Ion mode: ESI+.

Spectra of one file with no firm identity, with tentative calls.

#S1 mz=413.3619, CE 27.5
55.055 54 C4H7+
57.034 24 C3H5O+
57.071 58 C4H9+
67.055 25 C5H7+
69.071 78 C5H9+
71.086 36 C5H11+
81.070 39 C6H9+
83.086 53 C6H11+
85.102 19 C6H13+
93.070 16 C7H9+
95.086 38 C7H11+
97.102 35 C7H13+
395.351 19 C25H47O3+ (H2O lost)
413.362 100 C25H49O4+ (precursor)
Assignment: The ion is C25H49O4+.

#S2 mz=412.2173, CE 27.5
57.034 24 C3H5O+
59.050 6 C3H7O+
69.034 86 C4H5O+
81.034 5 C5H5O+
85.029 88 C4H5O2+
87.045 53 C4H7O2+
97.029 67 C5H5O2+
115.039 99 C5H7O3+
127.039 16 C6H7O3+
133.049 100 C5H9O4+
145.049 29 C6H9O4+
150.076 14 C5H12NO4+
163.060 11 C6H11O5+
167.107 6 C10H15O2+
Assignment: [M+NH4]+ of C17H30O10; a weak lead is CC(C)=CCCOC1OC(COC2OCC(O)(CO)C2O)C(O)C(O)C1O or something close to it.

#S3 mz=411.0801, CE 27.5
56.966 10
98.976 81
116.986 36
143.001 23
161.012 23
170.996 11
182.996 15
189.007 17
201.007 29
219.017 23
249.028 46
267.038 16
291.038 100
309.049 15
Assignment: Probably not a sample metabolite as such: calcium adduct ion, CaC13H23O12+.

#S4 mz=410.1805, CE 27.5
62.061 100 C2H8NO+
173.060 13 C11H9O2+
188.083 35 C12H12O2+•
190.099 19 C12H14O2+•
225.091 13 C15H13O2+
227.106 16 C15H15O2+
237.091 12
253.086 14
255.101 12
265.085 11 C17H13O3+
273.111 11 C16H17O4+
281.080 12 C17H13O4+
283.096 51 C17H15O4+
301.107 16 C17H17O5+
Assignment: Ion formula probably C20H28NO8+.

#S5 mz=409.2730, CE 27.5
79.055 25 C6H7+
81.070 29 C6H9+
91.055 37 C7H7+
93.070 44 C7H9+
95.050 56 C6H7O+
95.086 26 C7H11+
105.070 100 C8H9+
119.086 66 C9H11+
145.101 38 C11H13+
147.117 39 C11H15+
165.091 39 C10H13O2+
175.112 32 C12H15O+
221.153 75 C14H21O2+
409.273 41 C27H37O3+ (precursor)
Assignment: Ion C27H37O3+, likely [M+H]+ of C27H36O3; structure open.
Possible structures for C27H36O3 [M+H]+ (probability): 23% Apo-10'-violaxanthal, CC(C=CC=O)=CC=CC=C(C)C=CC=C(C)C=CC12OC1(C)CC(O)CC2(C)C; 5% CC(C=CC=O)=CC=CC=C(C)C=CC=C(C)C1C=C2C(C)(C)CC(O)CC2(C)O1 (in silico); 3% CC(=O)CCCC(C)(C)C(=O)C=CC(C)=CC=CC(C)=CC=CC=C(C)C=CC=O; 69% other

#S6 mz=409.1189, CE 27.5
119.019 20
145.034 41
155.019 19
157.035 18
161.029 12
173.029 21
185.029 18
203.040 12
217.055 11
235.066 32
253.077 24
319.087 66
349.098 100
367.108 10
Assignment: Mass differences fit C2H2O to 367.108, C2H4O2 to 349.098. Formula: undetermined. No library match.

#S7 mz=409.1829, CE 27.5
69.034 3 C4H5O+
81.034 3 C5H5O+
85.029 9 C4H5O2+
87.008 4 C3H3O3+
97.029 4 C5H5O2+
105.019 6 C3H5O4+
109.029 4 C6H5O2+
127.039 8 C6H7O3+
145.049 4 C6H9O4+
159.029 2 C6H7O5+
231.050 2 C9H11O7+
331.091 2
331.129 5
409.183 100 C19H30NaO8+ (precursor)
Assignment: Ion formula probably C19H30NaO8+.

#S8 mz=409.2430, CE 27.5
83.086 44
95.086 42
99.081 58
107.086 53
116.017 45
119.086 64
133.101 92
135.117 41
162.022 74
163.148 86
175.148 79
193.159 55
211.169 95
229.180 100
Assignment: Mass differences fit C6H12O6 to 229.180. Small ions: 163.148 C12H19+, 135.117 C10H15+, 133.101 C10H13+, 119.086 C9H11+, 107.086 C8H11+, 99.081 C6H11O+, 95.086 C7H11+. Formula: undetermined. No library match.

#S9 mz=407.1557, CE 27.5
57.034 2 C3H5O+
69.034 5 C4H5O+
159.092 9 C10H11N2+
174.102 7 C10H12N3+
184.086 3 C11H10N3+
185.071 6 C11H9N2O+
187.086 19 C11H11N2O+
212.082 4 C12H10N3O+
230.092 17 C12H12N3O2+
256.071 7 C13H10N3O3+
273.098 28 C13H13N4O3+
321.144 10 C16H21N2O5+ (C2H2N2O2 lost)
364.149 5 C17H22N3O6+ (HNCO lost)
407.155 100 C18H23N4O7+ (precursor)
Assignment: [M+H]+ of C18H22N4O7; a weak lead is Cc1cc2nc3c(=O)[nH]c(=O)nc-3n(CC(O)C(O)C(O)CO)c2c(CO)c1C or something close to it. Class: Pteridines and derivatives.

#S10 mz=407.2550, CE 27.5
57.034 5 C3H5O+
57.071 7 C4H9+
67.055 3
71.086 4 C5H11+
81.070 3
85.102 2
95.086 4 C7H11+
113.000 100 CH6O4P+
169.026 94 C4H10O5P+
Assignment: Ion C20H40O6P+, likely [M+H]+ of C20H39O6P; structure open. Class: Glycerophospholipids.
Possible structures (probability): 16% CCCCCCCCCCCCCCCC(=O)OCC1COP(=O)(OC)O1 as [M+H]+ (in silico); 9% CCCCCCCCCCCCCCCC(=O)OCC(O)COP(=O)(O)OC as [M+H-H2O]+; 75% other

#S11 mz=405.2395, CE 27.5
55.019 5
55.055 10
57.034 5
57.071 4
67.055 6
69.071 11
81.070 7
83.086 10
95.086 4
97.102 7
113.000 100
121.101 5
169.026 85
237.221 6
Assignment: Small ions: 121.101 C9H13+, 97.102 C7H13+, 83.086 C6H11+. Candidate ion formulas, none certain: C20H38O6P+ (66% of fragment height). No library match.

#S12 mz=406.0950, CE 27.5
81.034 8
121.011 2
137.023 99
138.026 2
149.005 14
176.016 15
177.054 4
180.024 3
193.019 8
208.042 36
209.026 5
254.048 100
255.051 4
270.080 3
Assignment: Candidate ion formulas, none certain: C19H20NO7S+ (92% of fragment height). Assuming C19H20NO7S+: fragments: 254.048 C11H12NO4S+, 209.026 C10H9O3S+, 208.042 C10H10NO2S+, 176.016 C9H6NOS+, 149.005 C8H5OS+, 137.023 C7H5O3+, 81.034 C5H5O+. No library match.

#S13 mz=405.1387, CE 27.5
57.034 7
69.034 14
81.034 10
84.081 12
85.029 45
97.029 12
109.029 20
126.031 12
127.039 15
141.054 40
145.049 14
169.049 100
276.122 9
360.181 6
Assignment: Small ions: 141.054 C7H9O3+, 127.039 C6H7O3+, 109.029 C6H5O2+, 97.029 C5H5O2+, 85.029 C4H5O2+, 84.081 C5H10N+, 81.034 C5H5O+. Formula: undetermined. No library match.

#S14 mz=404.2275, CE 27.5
69.034 14 C4H5O+
70.066 82
81.070 22 C6H9+
85.029 96 C4H5O2+
91.055 13 C7H7+
123.117 100 C9H15+
147.044 14 C9H7O2+
175.039 24 C10H7O3+
189.128 14 C13H17O+
207.065 48 C11H11O4+
207.138 57 C13H19O2+
225.076 17
225.149 13 C13H21O3+
246.076 26
Assignment: Ion formula probably C19H34NO8+.

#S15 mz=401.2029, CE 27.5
69.034 19 C4H5O+
84.081 15 C5H10N+
86.097 9 C5H12N+
102.055 10 C4H8NO2+
112.076 8 C6H10NO+
143.081 31 C6H11N2O2+
240.086 10 C11H14NO5+
254.150 14 C12H20N3O3+
255.134 23 C12H19N2O4+
272.160 26 C12H22N3O4+
322.176 8 C16H24N3O4+ (CH5NO3 lost)
340.186 100 C16H26N3O5+ (CH3NO2 lost)
358.197 20 C16H28N3O6+ (HNCO lost)
401.203 77 C17H29N4O7+ (precursor)
Assignment: Ion formula probably C17H29N4O7+. This spectrum alone may not be enough to confirm it.
Possible structures for C17H28N4O7 [M+H]+ (probability): 12% CC(C)C(NC(=O)CNC(=O)C(N)CCC(=O)O)C(=O)N1CCCC1C(=O)O (in silico); 88% other

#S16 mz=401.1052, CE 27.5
70.066 2
121.028 2 C7H5O2+
123.008 2
141.018 2 C6H5O4+
153.052 2 C6H10NaO3+
181.049 17 C9H9O4+
227.052 2 C8H12NaO6+
239.070 2
303.136 1
305.064 3 C15H13O7+ (H9NaO4 lost)
315.105 12 C12H20NaO8+ (C3H2O3 lost)
339.105 1 C14H20NaO8+ (CH2O3 lost)
357.115 29 C14H22NaO9+ (CO2 lost)
401.105 100 C15H22NaO11+ (precursor)
Assignment: Ion C15H22NaO11+, likely [M+Na]+ of C15H22O11; structure open.

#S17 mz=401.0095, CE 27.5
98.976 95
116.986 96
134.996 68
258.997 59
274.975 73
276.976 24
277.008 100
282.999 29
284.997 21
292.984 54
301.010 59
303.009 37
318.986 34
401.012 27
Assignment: Probably not a sample metabolite as such: calcium adduct ion, CaC13H15NO9S+.

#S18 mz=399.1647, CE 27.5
57.034 8 C3H5O+
69.034 10 C4H5O+
81.034 6 C5H5O+
85.029 27 C4H5O2+
97.029 21 C5H5O2+
103.055 46 C8H7+
109.029 4
127.039 8 C6H7O3+
131.049 100 C9H7O+
145.049 4
148.052 12 C9H8O2+•
161.060 4 C10H9O2+
163.075 50 C10H11O2+
220.060 3
Assignment: [M+H-H2O]+ of C19H28O10; a weak lead is COc1cc(C=CCO)ccc1OC(CO)COC1OC(CO)C(O)C(O)C1O or something close to it.
Possible structures for C19H28O10 [M+H-H2O]+ (probability): 14% COc1cc(C=CCO)ccc1OC(CO)COC1OC(CO)C(O)C(O)C1O; 4% COc1cc(C=CCOC(CO)COC2OC(CO)C(O)C(O)C2O)ccc1O; 82% other

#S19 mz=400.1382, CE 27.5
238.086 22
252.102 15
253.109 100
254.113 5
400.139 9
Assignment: Mass differences fit C6H10O5 to 238.086. Candidate ion formulas, none certain: C13H26N3O9S+ (100% of fragment height). The first would be C13H25N3O9S as [M+H]+. Assuming C13H26N3O9S+: assigned ions: 252.102 C8H18N3O4S+, 238.086 C7H16N3O4S+. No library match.

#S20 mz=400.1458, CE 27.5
69.034 3
85.029 3
97.029 6 C5H5O2+
136.062 100 C5H6N5+
268.104 11 C10H14N5O4+
400.147 5 C15H22N5O8+ (precursor)
Assignment: [M+H]+ of C15H21N5O8; a weak lead is Nc1ncnc2c1ncn2C1OC(COC2OC(CO)C(O)C2O)C(O)C1O or something close to it.
Possible structures for C15H21N5O8 [M+H]+ (probability): 34% Nc1ncnc2c1ncn2C1OC(COC2OC(CO)C(O)C2O)C(O)C1O; 18% Nc1ncnc2c1ncn2C1OC(CO)C(OC2OC(CO)C(O)C2O)C1O; 11% Nc1ncnc2c1ncn2C1OC(CO)C(O)C1OC1OC(CO)C(O)C1O; 4% Nc1ncnc2c1ncn2C1OC(COC2OCC(O)C(O)C2O)C(O)C1O; 4% OCC1OC(Nc2ncnc3c2ncn3C2OC(CO)C(O)C2O)C(O)C1O; 29% other

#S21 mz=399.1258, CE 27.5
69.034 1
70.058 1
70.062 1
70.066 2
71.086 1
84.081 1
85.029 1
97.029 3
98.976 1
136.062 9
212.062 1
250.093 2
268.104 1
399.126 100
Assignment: Small ions: 136.062 C5H6N5+, 97.029 C5H5O2+, 85.029 C4H5O2+, 84.081 C5H10N+. Possible markers: 136.062 (protonated adenine). Candidate ion formulas, none certain: C14H19N6O8+ (64% of fragment height). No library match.

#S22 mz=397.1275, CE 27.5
81.071 6 C6H9+
137.023 20 C7H5O3+
159.044 7 C10H7O2+
215.034 8 C12H7O4+
231.029 15 C12H7O5+
243.065 11 C14H11O4+
257.044 7 C14H9O5+
271.059 13 C15H11O5+
273.075 10 C15H13O5+
285.039 29 C15H9O6+
286.046 7
301.069 7
379.116 8 C22H19O6+ (H2O lost)
397.128 100 C22H21O7+ (precursor)
Assignment: Ion C22H21O7+, likely [M+H]+ of C22H20O7; structure open.

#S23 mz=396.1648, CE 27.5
62.061 100 C2H8NO+
69.034 17 C4H5O+
85.029 53 C4H5O2+
87.008 19 C3H3O3+
97.029 22 C5H5O2+
105.018 28 C3H5O4+
127.039 37 C6H7O3+
145.050 19 C6H9O4+
173.060 17 C11H9O2+
188.083 59 C12H12O2+•
225.091 16
253.086 17 C16H13O3+
281.081 21 C17H13O4+
299.091 20 C17H15O5+ (C2H11NO3 lost)
Assignment: Ion formula probably C19H26NO8+.

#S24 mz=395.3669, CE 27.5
57.071 25 C4H9+
67.055 29 C5H7+
69.071 37 C5H9+
81.070 79 C6H9+
91.055 32 C7H7+
95.086 41 C7H11+
105.070 42 C8H9+
117.070 25 C9H9+
131.085 30 C10H11+
133.101 43 C10H13+
145.101 62 C11H13+
147.117 33 C11H15+
159.117 52 C12H15+
395.367 100 C29H47+ (precursor)
Assignment: Ion C29H47+, likely [M+H-2H2O]+ of C29H50O2; structure open.

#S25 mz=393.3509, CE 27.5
55.055 48 C4H7+
57.071 27 C4H9+
69.071 47 C5H9+
81.070 79 C6H9+
83.086 100 C6H11+
93.070 20 C7H9+
95.086 27 C7H11+
105.070 24 C8H9+
107.086 25 C8H11+
133.101 20 C10H13+
145.101 27 C11H13+
157.101 33 C12H13+
159.117 20 C12H15+
393.351 90 C29H45+ (precursor)
Assignment: Ion formula probably C29H45+.
Possible structures (probability): 8% 7alpha-Hydroxystigmasterol, CCC(C=CC(C)C1CCC2C3C(O)C=C4CC(O)CCC4(C)C3CCC12C)C(C)C as [M+H-2H2O]+; 5% CCC(C=CC(C)C1CCC2C3C=CC4=CC=CCC4(C)C3CCC12C)C(C)C as [M+H]+; 5% CCC(C=CC(C)C1CCC2C3CC=C4CC(O)CC(O)C4(C)C3CCC12C)C(C)C as [M+H-2H2O]+; 82% other

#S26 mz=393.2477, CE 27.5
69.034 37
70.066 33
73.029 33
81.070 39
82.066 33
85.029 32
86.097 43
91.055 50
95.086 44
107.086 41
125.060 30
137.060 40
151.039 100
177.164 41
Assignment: Small ions: 137.060 C8H9O2+, 125.060 C7H9O2+, 107.086 C8H11+, 95.086 C7H11+, 91.055 C7H7+, 86.097 C5H12N+, 82.066 C5H8N+, 81.070 C6H9+. Possible markers: 91.055 (benzyl or tropylium), 86.097 (leucine or isoleucine immonium). Formula: undetermined. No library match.

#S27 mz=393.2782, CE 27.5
81.070 59 C6H9+
91.055 54 C7H7+
93.070 82 C7H9+
95.050 58 C6H7O+
95.086 57 C7H11+
105.070 100 C8H9+
107.086 53 C8H11+
119.086 93 C9H11+
121.101 38 C9H13+
131.086 49 C10H11+
133.101 55 C10H13+
145.101 68 C11H13+
157.101 45 C12H13+
159.117 46 C12H15+
Assignment: Ion C27H37O2+, likely [M+H]+ of C27H36O2; structure open.
Possible structures for C27H36O2 [M+H]+ (probability): 37% 3-hydroxy-10'-apo-alpha-carotenal, CC(C=CC=O)=CC=CC=C(C)C=CC=C(C)C=CC1C(C)=CC(O)CC1(C)C; 63% other

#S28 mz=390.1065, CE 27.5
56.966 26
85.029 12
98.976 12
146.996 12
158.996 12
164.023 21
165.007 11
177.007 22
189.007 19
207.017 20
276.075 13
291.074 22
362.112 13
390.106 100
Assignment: Mass differences fit CO to 362.112. Small ions: 85.029 C4H5O2+. Formula: undetermined. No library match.

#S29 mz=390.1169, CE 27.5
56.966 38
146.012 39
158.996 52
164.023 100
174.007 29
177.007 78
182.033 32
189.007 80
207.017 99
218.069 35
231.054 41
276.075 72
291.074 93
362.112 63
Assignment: Formula: undetermined. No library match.
